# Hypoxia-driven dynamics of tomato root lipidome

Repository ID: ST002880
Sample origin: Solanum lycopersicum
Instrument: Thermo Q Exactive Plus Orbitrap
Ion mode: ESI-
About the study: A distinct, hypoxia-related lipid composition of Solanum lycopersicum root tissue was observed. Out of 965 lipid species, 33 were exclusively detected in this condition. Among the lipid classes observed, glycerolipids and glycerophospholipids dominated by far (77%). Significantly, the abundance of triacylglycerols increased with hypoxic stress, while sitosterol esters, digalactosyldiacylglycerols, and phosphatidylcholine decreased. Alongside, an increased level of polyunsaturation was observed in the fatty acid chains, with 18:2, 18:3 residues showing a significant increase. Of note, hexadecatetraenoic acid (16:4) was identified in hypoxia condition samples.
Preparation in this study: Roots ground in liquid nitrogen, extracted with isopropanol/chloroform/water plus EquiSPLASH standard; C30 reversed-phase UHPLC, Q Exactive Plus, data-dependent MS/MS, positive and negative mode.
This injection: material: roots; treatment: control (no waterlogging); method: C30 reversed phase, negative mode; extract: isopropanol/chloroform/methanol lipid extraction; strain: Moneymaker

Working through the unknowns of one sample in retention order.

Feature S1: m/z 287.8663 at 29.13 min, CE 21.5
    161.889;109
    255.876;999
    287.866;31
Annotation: Reads as inorganic or metal-containing ion. A better scan would help confirm this. Estimated probability 0.78.

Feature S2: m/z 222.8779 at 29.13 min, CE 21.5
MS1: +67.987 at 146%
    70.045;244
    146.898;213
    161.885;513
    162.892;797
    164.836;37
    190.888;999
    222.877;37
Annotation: Reads as inorganic or metal-containing ion. Estimated probability 0.80.

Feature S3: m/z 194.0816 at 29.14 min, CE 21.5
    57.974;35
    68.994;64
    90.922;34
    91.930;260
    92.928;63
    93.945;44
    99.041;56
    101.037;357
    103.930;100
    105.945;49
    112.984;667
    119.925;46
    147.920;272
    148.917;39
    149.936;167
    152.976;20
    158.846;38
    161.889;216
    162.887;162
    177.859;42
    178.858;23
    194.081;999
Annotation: Reads as inorganic or metal-containing ion. A better scan would help confirm this. Estimated probability 0.78. The spectrum may be mixed.

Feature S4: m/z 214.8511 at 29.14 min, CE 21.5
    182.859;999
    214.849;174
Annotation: Reads as inorganic or metal-containing ion. A better scan would help confirm this. Estimated probability 0.78. The spectrum may be mixed.

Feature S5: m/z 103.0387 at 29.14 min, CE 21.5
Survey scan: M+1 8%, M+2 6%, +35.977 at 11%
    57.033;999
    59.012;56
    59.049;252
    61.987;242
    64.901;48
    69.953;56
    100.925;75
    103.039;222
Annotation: Neutral losses: CO2 to 59.049, CH2O2 to 57.033. No formula scored well. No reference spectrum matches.

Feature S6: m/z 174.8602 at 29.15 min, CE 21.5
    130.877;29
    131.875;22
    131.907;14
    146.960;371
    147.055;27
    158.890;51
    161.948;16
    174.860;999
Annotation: Reads as inorganic or metal-containing ion. Estimated probability 0.80. The spectrum may be mixed.

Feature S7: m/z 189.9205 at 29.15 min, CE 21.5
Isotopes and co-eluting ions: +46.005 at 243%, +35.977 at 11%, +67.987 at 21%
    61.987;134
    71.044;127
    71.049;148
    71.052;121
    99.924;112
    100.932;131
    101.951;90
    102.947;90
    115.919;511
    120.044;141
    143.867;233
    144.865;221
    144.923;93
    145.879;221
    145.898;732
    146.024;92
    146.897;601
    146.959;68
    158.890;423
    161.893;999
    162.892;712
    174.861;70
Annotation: Reads as inorganic or metal-containing ion. Estimated probability 0.80.

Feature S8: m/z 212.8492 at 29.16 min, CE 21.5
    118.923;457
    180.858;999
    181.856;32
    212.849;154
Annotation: Reads as inorganic or metal-containing ion. Estimated probability 0.80. The spectrum may be mixed.

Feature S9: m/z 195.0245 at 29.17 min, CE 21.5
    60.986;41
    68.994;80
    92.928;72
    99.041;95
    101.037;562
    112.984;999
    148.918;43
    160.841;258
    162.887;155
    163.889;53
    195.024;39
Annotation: Reads as inorganic or metal-containing ion. Estimated probability 0.80.

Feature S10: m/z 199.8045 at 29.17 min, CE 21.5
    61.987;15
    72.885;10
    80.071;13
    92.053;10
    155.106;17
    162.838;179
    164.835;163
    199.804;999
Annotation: Reads as inorganic or metal-containing ion. A better scan would help confirm this. Estimated probability 0.78.

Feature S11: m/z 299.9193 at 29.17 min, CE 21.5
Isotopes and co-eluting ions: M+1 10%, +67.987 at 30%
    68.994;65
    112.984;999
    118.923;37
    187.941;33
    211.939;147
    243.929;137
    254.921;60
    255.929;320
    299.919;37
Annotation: Reads as inorganic or metal-containing ion. Estimated probability 0.80.

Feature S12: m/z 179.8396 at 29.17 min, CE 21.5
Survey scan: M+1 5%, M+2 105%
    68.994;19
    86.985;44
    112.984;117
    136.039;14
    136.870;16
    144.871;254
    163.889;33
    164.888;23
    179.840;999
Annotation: Reads as inorganic or metal-containing ion. Estimated probability 0.80.

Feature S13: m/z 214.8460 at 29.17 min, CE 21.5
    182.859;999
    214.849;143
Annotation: Reads as inorganic or metal-containing ion. A better scan would help confirm this. Estimated probability 0.78. The spectrum may be mixed.

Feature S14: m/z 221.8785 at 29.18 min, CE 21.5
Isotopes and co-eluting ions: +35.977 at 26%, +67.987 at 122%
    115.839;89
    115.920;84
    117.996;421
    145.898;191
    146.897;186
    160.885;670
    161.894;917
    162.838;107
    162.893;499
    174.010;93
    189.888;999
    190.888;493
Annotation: Reads as inorganic or metal-containing ion. Estimated probability 0.80.

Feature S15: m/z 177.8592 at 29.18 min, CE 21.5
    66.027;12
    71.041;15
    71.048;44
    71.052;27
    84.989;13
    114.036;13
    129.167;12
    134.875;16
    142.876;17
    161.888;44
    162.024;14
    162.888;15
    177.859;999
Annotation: Reads as inorganic or metal-containing ion. A better scan would help confirm this. Estimated probability 0.78.

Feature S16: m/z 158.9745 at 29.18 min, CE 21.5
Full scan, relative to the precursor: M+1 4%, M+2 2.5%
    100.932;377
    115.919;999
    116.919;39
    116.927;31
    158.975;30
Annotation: Reads as inorganic or metal-containing ion. Estimated probability 0.80.

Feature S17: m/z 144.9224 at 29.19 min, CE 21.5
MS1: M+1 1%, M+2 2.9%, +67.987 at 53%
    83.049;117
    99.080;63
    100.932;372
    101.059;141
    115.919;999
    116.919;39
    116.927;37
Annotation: Reads as inorganic or metal-containing ion. Estimated probability 0.80.

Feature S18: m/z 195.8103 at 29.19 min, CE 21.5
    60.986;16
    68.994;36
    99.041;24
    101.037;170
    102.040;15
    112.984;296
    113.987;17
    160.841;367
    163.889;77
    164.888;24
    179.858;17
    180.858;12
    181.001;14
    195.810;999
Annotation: Reads as inorganic or metal-containing ion. Estimated probability 0.80.

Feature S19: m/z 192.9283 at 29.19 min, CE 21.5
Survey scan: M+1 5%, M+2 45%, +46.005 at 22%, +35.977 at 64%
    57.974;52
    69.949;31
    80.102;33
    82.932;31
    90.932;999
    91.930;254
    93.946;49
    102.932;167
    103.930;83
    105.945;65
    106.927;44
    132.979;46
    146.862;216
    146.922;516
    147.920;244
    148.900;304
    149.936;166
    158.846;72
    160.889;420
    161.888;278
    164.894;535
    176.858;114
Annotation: Reads as inorganic or metal-containing ion. Estimated probability 0.80.

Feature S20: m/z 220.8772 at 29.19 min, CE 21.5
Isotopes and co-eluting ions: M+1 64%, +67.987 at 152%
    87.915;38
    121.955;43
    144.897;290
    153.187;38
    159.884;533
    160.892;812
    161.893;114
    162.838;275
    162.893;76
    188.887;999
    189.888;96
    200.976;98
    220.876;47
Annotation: Reads as inorganic or metal-containing ion. Estimated probability 0.80.

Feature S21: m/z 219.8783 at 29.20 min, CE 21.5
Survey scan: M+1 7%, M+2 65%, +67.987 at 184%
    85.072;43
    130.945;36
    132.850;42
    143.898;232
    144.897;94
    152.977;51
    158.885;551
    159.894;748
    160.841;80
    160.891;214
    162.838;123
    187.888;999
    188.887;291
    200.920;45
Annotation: Reads as inorganic or metal-containing ion. Estimated probability 0.80.

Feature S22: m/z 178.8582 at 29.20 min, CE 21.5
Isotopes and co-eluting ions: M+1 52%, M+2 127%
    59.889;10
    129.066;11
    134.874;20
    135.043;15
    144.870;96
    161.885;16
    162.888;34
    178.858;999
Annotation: Reads as inorganic or metal-containing ion. Estimated probability 0.80.
